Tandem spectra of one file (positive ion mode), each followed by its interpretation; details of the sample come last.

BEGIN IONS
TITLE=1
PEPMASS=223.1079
80.048 56 C5H6N+
81.042 44
83.050 64 C5H7O+
95.060 91 C5H7N2+
96.043 42 C5H6NO+
97.050 57
106.066 53 C7H8N+
107.053 46
108.044 66 C6H6NO+
108.079 52 C7H10N+
118.067 59 C8H8N+
121.051 40
121.076 237 C7H9N2+
122.084 105
122.094 107
123.055 539 C6H7N2O+
124.041 42
126.054 71 C6H8NO2+ (C5H7NO lost)
131.001 77
132.079 44
139.073 44
150.093 134
160.080 40
162.089 50
163.124 999
164.126 246
176.071 81 C10H10NO2+ (CH5NO lost)
177.103 113 C10H13N2O+ (CH2O2 lost)
178.102 54
180.106 78
205.092 41
208.100 48
221.162 77
223.106 403 C11H15N2O3+ precursor
END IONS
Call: C11H15N2O3+; most likely C11H14N2O3 as [M+H]+. No structure assigned. Observed at 2.2 min.

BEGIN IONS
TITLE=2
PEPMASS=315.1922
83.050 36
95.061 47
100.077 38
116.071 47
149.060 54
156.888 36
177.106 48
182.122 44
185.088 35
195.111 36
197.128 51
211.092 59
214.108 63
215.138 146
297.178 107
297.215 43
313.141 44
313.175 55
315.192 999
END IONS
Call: By mass alone: 116.071 C5H10NO2+, 100.077 C5H10NO+, 95.061 C5H7N2+. Observed at 1.0 min.

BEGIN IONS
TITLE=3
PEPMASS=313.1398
101.060 102 C5H9O2+
108.044 142 C6H6NO+
144.101 189 C7H14NO2+
146.096 130 C10H12N+
148.075 82 C9H10NO+
150.059 98
151.040 121 C8H7O3+
160.038 185
162.091 328 C10H12NO+
164.107 176 C10H14NO+
166.095 95
174.092 145 C11H12NO+
176.109 109
178.100 82
180.103 280 C10H14NO2+
189.102 127 C11H13N2O+
190.086 292 C11H12NO2+
191.087 88
192.103 616 C11H14NO2+
193.106 80
196.093 88
204.101 86 C12H14NO2+
208.097 999 C11H14NO3+
209.100 206
210.114 203 C11H16NO3+
217.098 196 C12H13N2O2+ (C2H8O4 lost)
218.082 545 C12H12NO3+ (C2H9NO3 lost)
223.107 120 C11H15N2O3+ (C3H6O3 lost)
232.097 118 C13H14NO3+ (CH7NO3 lost)
235.107 235 C12H15N2O3+ (C2H6O3 lost)
236.091 567 C12H14NO4+ (C2H7NO2 lost)
242.082 165 C14H12NO3+ (H9NO3 lost)
250.106 207 C13H16NO4+ (CH5NO2 lost)
251.111 97
260.093 800 C14H14NO4+ (2 H2O + NH3 lost)
278.101 291 C14H16NO5+ (H2O + NH3 lost)
END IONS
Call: C14H21N2O6+; most likely C14H20N2O6 as [M+H]+. No structure assigned. Observed at 2.1 min.

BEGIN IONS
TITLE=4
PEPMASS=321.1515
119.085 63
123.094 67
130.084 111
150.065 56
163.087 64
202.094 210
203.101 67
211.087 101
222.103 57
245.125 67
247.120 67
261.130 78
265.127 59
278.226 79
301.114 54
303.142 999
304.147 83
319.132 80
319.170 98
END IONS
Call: Precursor loses H2O to 303.142. Observed at 2.1 min.

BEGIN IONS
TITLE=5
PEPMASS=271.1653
82.064 26 C5H8N+
83.047 28
91.055 17 C7H7+
94.066 86 C6H8N+
98.059 21 C5H8NO+
98.096 55 C6H12N+
100.076 25 C5H10NO+
101.060 32 C5H9O2+
105.068 17
108.046 22
108.082 30 C7H10N+
119.048 38
124.076 87 C7H10NO+
126.091 108 C7H12NO+
131.001 48
136.077 193 C8H10NO+
138.092 18 C8H12NO+
144.102 57 C7H14NO2+
147.043 167 C9H7O2+
151.087 18 C8H11N2O+
152.071 45 C8H10NO2+
153.102 19 C8H13N2O+
154.086 81 C8H12NO2+
157.098 20 C7H13N2O2+
164.071 16
164.111 20
171.092 18 C11H11N2+
171.112 87 C8H15N2O2+
180.102 21 C10H14NO2+ (C3H9NO2 lost)
192.098 17
204.101 40 C12H14NO2+ (CH9NO2 lost)
226.045 26
253.155 31 C13H21N2O3+ (H2O lost)
269.129 16
269.149 21
271.165 999 C13H23N2O4+ precursor
END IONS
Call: C13H23N2O4+; most likely C13H22N2O4 as [M+H]+. No structure assigned. Observed at 2.3 min.
Chance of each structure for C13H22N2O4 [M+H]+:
- O=C(O)CCCCN=CCC=NCCCCC(=O)O (in silico): 0.10
- none of these: 0.90

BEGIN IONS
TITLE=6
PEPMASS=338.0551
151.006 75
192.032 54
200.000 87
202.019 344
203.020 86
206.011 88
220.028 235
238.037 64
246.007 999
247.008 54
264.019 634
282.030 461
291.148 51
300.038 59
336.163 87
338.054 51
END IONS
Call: Not annotated. Observed at 1.9 min.

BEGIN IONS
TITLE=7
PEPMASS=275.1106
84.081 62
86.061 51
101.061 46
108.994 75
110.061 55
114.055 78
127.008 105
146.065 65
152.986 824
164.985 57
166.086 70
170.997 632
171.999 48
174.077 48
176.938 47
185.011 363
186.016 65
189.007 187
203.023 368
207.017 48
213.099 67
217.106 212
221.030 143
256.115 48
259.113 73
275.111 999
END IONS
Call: By mass alone: 114.055 C5H8NO2+, 110.061 C6H8NO+, 101.061 C5H9O2+, 86.061 C4H8NO+, 84.081 C5H10N+. Observed at 1.4 min.

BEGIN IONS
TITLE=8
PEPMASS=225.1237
84.961 40
96.935 46
97.968 86
98.975 56
100.935 41
116.976 48
118.053 40
124.076 71 C7H10NO+
126.056 44 C6H8NO2+ (C5H9NO lost)
137.022 49
160.988 102
161.108 999 C10H13N2+ (CH2O2 + H2O lost)
162.113 164
170.984 143
179.000 50
207.113 292 C11H15N2O2+ (H2O lost)
207.148 62
225.121 55 C11H17N2O3+ precursor
END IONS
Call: C11H17N2O3+; most likely C11H16N2O3 as [M+H]+. No structure assigned. Observed at 1.2 min.
